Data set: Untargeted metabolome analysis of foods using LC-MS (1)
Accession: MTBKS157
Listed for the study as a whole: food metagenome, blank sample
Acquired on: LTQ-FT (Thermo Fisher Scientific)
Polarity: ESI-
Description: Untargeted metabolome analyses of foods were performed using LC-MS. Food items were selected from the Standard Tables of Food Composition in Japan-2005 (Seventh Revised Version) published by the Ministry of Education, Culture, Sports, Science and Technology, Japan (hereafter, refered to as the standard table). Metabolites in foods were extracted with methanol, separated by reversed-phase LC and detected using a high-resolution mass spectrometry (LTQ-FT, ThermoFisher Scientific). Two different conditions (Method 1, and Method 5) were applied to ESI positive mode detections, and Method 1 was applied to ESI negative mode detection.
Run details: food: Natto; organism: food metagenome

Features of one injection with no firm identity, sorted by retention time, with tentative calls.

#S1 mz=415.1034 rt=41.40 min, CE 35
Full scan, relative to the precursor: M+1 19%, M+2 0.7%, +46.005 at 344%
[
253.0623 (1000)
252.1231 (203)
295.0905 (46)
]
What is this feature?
Tentative composition C21H19O9-. Another ion of the same compound would help confirm this. Some main peaks are unassigned, so the spectrum may be mixed.

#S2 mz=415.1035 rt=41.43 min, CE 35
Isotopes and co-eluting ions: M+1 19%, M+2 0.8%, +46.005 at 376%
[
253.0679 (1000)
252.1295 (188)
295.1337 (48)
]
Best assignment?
Likely formula C21H20O9 ([M-H]-, ion C21H19O9-). Another ion of the same compound would help confirm this.

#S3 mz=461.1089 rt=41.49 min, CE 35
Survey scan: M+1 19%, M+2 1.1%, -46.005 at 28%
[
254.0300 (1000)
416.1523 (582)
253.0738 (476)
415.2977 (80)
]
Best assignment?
Tentative composition C22H21O11-. A better scan would help confirm this.

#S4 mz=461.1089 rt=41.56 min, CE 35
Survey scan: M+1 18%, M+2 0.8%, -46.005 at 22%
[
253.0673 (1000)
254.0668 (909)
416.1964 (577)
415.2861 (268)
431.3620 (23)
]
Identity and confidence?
Tentative composition C22H21O11-.

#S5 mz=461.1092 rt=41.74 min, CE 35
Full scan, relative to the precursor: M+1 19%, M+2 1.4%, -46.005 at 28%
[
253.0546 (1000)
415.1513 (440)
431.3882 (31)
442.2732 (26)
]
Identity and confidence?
Tentative composition C22H21O11-.

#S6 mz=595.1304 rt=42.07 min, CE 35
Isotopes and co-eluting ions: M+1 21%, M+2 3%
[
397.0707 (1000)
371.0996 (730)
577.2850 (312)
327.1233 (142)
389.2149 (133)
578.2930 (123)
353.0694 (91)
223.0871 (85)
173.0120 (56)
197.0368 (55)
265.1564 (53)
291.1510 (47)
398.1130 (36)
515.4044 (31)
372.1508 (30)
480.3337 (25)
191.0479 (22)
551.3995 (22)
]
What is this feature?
Tentative composition C26H27O16-.

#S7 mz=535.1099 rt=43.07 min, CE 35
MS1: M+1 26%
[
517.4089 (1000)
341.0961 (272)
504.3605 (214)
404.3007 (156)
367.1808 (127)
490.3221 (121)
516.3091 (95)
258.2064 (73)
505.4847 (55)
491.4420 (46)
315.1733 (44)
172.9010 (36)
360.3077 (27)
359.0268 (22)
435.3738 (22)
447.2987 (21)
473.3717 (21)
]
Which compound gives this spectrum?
Tentative composition C24H23O14-. Some main peaks are unassigned, so the spectrum may be mixed.

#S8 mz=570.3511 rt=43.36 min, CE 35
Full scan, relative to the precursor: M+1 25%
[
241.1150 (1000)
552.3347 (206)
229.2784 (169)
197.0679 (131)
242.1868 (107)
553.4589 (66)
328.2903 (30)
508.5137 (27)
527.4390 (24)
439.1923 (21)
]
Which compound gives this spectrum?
Fragments: 242.1868 C12H24N3O2-, 241.1150 C6H17N4O6-. Tentative composition C27H48N5O8-.
Candidates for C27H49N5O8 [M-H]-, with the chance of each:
- Tabilautide, CCCCCCCCCCCC(=O)NC(C)C(=O)NC(CCC(=O)NC(CCCC(N)C(N)=O)C(=O)O)C(=O)O, p=45%
- none of these, p=55%

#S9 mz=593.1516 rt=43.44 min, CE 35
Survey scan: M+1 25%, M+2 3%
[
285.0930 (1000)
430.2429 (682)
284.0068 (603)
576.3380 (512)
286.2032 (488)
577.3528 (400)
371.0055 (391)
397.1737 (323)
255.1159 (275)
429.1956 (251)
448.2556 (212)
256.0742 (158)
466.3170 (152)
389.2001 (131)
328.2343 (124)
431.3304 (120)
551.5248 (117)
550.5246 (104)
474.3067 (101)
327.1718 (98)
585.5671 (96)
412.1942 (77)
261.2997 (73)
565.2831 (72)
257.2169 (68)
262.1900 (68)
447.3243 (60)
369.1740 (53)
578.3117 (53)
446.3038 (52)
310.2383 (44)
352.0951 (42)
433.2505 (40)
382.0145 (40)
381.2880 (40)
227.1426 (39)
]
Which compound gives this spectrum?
The ion is C27H29O15-. A better scan would help confirm this. Some main peaks are unassigned, so the spectrum may be mixed.

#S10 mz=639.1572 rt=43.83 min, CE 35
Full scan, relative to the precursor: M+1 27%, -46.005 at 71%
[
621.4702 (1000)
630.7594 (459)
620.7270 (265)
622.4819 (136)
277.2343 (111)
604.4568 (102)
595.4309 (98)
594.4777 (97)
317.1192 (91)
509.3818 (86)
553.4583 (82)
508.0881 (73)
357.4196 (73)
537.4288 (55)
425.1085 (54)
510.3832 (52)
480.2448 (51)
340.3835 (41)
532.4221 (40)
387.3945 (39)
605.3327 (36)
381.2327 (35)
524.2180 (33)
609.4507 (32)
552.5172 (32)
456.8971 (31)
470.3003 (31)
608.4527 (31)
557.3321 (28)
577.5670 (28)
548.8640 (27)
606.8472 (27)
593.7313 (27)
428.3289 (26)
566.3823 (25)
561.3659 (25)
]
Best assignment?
Tentative composition C28H31O17-. Some main peaks are unassigned, so the spectrum may be mixed.

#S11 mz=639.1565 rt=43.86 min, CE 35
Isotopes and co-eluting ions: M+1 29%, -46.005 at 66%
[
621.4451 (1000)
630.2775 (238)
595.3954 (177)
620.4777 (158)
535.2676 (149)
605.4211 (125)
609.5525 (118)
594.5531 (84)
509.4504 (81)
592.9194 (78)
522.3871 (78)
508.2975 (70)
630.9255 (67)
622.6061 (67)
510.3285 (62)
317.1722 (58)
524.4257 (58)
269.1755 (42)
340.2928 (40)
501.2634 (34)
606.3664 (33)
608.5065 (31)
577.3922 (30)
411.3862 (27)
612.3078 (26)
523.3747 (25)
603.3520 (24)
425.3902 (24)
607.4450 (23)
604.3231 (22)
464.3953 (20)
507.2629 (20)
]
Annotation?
Tentative composition C28H31O17-. Some main peaks are unassigned, so the spectrum may be mixed.

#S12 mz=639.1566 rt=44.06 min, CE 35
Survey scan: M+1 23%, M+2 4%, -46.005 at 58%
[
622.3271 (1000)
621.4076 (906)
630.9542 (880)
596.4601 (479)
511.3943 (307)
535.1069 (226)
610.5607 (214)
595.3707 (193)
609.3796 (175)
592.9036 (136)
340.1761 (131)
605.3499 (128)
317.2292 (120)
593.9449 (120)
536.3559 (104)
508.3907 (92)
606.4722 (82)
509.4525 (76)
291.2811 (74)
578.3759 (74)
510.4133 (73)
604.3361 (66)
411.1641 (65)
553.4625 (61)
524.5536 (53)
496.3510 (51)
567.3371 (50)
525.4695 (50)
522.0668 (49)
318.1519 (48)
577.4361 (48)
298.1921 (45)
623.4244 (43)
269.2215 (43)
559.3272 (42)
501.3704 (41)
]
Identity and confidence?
Tentative composition C28H31O17-. Some main peaks are unassigned, so the spectrum may be mixed.

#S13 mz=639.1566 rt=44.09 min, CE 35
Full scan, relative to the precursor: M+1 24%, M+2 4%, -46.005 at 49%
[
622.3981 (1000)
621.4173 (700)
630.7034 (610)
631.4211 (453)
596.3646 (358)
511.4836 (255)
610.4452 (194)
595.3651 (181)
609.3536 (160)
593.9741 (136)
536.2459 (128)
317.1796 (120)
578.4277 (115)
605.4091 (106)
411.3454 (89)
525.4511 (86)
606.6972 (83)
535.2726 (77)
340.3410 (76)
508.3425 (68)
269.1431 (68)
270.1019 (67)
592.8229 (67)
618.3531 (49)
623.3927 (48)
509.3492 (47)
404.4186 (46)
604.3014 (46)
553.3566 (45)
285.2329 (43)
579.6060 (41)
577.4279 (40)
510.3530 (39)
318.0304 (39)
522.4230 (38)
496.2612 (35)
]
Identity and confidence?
Tentative composition C28H31O17-. Some main peaks are unassigned, so the spectrum may be mixed.

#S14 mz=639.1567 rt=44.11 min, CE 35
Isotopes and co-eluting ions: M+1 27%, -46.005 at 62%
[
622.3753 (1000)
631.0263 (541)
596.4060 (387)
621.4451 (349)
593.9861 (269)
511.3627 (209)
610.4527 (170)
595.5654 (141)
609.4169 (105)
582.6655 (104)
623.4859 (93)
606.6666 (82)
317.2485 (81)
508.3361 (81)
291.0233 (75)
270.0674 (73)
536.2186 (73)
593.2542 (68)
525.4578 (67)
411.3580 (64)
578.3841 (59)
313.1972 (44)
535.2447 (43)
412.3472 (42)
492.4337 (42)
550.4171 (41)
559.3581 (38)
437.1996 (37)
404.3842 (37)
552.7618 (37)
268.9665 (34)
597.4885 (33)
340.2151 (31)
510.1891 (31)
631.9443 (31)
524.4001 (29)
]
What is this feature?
Tentative composition C28H31O17-. Some main peaks are unassigned, so the spectrum may be mixed.

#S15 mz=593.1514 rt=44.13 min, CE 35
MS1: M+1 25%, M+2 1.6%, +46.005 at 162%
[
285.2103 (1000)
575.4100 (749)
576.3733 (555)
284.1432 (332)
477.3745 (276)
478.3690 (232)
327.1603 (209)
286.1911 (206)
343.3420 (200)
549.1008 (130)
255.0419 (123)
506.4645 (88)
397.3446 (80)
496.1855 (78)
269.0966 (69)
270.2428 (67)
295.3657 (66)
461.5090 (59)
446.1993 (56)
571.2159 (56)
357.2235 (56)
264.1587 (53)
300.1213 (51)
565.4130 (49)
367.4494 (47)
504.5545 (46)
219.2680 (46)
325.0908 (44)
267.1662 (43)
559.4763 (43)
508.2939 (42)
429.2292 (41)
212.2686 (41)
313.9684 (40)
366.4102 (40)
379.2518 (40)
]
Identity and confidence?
Tentative composition C27H29O15-. Another ion of the same compound would help confirm this. Some main peaks are unassigned, so the spectrum may be mixed.

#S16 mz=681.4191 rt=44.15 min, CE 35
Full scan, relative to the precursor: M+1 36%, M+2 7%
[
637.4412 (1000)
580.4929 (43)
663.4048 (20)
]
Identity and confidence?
Tentative composition C37H61O11-. A better scan would help confirm this. Some main peaks are unassigned, so the spectrum may be mixed.
